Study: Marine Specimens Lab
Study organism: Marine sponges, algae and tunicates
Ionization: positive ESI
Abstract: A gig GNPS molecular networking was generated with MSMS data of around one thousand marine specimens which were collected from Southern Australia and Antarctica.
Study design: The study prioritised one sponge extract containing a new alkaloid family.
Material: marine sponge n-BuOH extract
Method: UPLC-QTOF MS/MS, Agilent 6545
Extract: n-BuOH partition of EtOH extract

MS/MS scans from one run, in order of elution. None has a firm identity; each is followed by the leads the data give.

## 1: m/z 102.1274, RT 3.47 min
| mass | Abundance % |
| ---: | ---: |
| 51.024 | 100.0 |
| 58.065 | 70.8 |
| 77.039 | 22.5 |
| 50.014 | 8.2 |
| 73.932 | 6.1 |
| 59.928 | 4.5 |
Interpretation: Likely formula C6H15N ([M+H]+, ion C6H16N+).

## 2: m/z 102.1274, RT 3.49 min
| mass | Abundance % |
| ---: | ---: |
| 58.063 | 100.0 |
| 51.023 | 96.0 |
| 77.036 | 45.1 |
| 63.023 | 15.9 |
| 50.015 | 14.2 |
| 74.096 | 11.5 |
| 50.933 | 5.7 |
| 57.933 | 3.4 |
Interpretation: Ion formula C6H16N+; adduct and structure open. A better scan would help confirm this. Some main peaks are unassigned, so the spectrum may be mixed.

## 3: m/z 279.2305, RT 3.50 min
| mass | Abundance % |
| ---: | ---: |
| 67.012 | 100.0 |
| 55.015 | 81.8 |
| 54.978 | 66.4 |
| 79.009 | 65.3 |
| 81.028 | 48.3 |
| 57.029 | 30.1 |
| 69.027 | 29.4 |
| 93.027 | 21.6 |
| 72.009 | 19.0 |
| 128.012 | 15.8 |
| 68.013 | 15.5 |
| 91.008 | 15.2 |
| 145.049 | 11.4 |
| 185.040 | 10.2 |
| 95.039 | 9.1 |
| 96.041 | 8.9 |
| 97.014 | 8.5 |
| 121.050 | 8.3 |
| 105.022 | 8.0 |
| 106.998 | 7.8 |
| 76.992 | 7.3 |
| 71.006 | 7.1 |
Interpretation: Ion formula C18H31O2+; adduct and structure open. A better scan would help confirm this. Some main peaks are unassigned, so the spectrum may be mixed.

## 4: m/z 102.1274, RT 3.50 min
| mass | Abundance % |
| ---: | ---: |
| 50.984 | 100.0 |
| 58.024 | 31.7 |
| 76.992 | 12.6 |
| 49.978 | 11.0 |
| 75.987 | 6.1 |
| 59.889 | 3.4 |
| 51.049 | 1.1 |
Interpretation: Tentative composition C6H16N+. Some main peaks are unassigned, so the spectrum may be mixed.

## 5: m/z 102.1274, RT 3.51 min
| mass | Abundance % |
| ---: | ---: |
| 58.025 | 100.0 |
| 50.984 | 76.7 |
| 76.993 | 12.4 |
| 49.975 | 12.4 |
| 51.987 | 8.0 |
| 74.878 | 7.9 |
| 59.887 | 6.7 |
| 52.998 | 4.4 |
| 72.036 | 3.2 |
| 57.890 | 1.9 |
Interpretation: Tentative composition C6H16N+. Some main peaks are unassigned, so the spectrum may be mixed.

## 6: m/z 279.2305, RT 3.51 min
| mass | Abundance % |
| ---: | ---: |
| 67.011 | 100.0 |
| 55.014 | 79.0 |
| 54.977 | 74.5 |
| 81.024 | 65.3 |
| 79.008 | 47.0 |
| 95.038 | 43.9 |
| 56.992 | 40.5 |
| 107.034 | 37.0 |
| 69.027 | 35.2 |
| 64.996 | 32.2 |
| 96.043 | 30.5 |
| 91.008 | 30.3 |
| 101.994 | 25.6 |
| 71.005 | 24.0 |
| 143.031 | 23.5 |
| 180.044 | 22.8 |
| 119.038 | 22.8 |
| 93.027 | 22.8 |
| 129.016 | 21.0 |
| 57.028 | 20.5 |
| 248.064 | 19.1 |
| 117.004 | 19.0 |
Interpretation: Ion formula C18H31O2+; adduct and structure open. A better scan would help confirm this. Some main peaks are unassigned, so the spectrum may be mixed.

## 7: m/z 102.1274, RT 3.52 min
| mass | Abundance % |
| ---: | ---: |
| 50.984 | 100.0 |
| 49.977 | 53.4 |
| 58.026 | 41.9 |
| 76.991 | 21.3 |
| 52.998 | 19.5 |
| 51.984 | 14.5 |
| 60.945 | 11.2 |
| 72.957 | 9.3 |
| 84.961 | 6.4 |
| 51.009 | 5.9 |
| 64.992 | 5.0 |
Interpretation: Tentative composition C6H16N+. Some main peaks are unassigned, so the spectrum may be mixed.

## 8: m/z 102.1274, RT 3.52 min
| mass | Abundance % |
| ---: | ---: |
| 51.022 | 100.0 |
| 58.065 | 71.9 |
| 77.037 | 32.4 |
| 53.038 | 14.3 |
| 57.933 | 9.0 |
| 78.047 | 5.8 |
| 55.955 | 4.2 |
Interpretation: Likely formula C6H15N ([M+H]+, ion C6H16N+).

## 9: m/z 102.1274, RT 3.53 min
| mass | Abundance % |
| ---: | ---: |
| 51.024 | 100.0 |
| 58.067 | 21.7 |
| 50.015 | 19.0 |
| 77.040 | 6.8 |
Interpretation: Likely formula C6H15N ([M+H]+, ion C6H16N+).

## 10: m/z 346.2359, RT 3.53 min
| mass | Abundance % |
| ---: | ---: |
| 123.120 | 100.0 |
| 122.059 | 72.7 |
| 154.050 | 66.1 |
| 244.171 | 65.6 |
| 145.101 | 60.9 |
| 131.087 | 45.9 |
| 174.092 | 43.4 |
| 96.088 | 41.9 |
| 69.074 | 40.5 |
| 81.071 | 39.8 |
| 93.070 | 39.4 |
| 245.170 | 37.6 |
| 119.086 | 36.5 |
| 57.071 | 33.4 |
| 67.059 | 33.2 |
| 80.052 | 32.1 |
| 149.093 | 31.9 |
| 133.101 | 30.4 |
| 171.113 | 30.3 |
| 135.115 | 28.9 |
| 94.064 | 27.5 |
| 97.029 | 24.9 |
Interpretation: Tentative composition C21H32NO3+. Estimated probability 0.57.
Assigned peaks: 57.071 C4H9+; 81.071 C6H9+; 93.070 C7H9+; 94.064 C6H8N+; 97.029 C5H5O2+; 119.086 C9H11+; 122.059 C7H8NO+; 131.087 C10H11+; 133.101 C10H13+; 145.101 C11H13+; 154.050 C7H8NO3+; 174.092 C11H12NO+; 244.171 C16H22NO+

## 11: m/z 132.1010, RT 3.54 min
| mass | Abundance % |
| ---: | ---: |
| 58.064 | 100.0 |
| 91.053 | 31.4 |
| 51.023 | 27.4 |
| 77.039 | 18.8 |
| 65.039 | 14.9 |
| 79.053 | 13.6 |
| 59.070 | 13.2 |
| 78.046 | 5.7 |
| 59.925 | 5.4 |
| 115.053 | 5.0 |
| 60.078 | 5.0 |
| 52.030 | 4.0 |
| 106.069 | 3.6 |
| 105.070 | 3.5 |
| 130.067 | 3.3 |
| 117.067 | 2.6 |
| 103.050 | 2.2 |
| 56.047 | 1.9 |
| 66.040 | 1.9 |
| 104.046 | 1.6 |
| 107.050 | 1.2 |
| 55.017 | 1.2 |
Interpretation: Likely formula C6H13NO2 ([M+H]+, ion C6H14NO2+). A better scan would help confirm this. Estimated probability 0.82.
Assigned peaks: 51.023 C4H3+ (loss of C2H11NO2); 58.064 C3H8N+ (loss of C3H6O2); 65.039 C5H5+ (loss of CH9NO2); 79.053 C6H7+ (loss of 2 H2O + NH3)

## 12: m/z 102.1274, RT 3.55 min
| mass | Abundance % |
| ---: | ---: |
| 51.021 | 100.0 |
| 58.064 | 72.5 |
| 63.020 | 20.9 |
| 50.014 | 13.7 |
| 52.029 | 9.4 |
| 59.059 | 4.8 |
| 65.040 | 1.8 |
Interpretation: Ion formula C6H16N+; adduct and structure open. A better scan would help confirm this. Some main peaks are unassigned, so the spectrum may be mixed.

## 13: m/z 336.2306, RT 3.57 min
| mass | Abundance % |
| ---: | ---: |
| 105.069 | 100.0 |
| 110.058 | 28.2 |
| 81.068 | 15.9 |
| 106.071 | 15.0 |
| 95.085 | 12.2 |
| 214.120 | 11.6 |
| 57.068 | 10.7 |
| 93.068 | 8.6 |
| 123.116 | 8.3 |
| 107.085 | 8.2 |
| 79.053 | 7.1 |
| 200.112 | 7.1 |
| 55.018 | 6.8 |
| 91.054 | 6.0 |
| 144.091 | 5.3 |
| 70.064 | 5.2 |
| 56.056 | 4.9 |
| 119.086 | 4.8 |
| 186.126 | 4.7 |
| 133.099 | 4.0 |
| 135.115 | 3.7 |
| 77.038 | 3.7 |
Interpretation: By mass alone: 107.085 C8H11+, 70.064 C4H8N+, 55.018 C3H3O+. No formula scored well. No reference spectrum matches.

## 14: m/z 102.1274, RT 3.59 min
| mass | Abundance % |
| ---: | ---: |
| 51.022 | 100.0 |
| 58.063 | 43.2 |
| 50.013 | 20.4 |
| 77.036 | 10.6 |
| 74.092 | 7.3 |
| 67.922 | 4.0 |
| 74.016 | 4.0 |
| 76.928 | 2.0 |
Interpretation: Ion formula C6H16N+; adduct and structure open. A better scan would help confirm this.

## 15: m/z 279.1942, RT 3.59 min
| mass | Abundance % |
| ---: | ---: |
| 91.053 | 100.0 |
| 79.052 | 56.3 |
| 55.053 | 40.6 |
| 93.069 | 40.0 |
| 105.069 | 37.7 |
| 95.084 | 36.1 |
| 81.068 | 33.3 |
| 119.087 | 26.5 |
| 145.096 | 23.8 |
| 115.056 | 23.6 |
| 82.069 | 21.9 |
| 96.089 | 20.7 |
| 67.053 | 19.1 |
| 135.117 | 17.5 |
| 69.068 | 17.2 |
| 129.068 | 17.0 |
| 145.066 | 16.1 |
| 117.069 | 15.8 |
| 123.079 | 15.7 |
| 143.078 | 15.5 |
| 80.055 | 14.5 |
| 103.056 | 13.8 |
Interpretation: Ion formula C17H27O3+; adduct and structure open.

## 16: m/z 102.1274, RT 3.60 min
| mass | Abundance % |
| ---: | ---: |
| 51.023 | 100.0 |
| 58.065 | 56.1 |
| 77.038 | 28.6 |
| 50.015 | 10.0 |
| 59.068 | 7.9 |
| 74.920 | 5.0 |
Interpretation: Likely formula C6H15N ([M+H]+, ion C6H16N+).

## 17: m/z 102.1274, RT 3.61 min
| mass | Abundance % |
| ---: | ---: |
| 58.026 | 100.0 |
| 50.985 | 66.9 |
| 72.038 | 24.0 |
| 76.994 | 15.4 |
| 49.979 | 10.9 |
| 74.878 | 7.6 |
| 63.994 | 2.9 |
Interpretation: Tentative composition C6H16N+. Some main peaks are unassigned, so the spectrum may be mixed.

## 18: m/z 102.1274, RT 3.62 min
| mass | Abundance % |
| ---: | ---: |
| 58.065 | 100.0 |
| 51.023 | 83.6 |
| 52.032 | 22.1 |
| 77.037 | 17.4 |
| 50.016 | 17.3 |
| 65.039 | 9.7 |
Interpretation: Likely formula C6H15N ([M+H]+, ion C6H16N+).

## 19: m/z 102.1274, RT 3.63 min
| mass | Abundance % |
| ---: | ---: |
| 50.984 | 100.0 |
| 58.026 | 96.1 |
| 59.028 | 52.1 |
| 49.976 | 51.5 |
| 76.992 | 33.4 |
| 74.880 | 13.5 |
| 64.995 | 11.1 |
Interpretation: Tentative composition C6H16N+. Some main peaks are unassigned, so the spectrum may be mixed.

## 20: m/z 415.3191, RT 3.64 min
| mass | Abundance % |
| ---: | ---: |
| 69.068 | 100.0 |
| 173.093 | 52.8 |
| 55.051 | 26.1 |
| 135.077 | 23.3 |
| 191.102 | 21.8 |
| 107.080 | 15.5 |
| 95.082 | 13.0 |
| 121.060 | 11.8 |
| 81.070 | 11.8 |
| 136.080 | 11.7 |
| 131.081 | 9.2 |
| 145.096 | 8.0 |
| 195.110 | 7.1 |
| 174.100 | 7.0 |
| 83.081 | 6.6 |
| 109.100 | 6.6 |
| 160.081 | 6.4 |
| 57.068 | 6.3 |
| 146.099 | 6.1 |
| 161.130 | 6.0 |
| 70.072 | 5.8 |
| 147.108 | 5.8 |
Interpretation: Ion formula C27H43O3+; adduct and structure open. Some main peaks are unassigned, so the spectrum may be mixed.

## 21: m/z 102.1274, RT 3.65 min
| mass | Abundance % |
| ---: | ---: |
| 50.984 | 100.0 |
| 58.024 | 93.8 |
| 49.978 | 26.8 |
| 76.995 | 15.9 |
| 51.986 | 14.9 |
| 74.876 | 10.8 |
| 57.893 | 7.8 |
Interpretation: Tentative composition C6H16N+. Some main peaks are unassigned, so the spectrum may be mixed.

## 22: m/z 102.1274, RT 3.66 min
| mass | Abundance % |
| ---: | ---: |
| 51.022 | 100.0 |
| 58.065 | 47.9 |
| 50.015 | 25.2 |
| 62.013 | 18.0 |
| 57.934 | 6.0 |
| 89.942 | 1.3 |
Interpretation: Likely formula C6H15N ([M+H]+, ion C6H16N+).
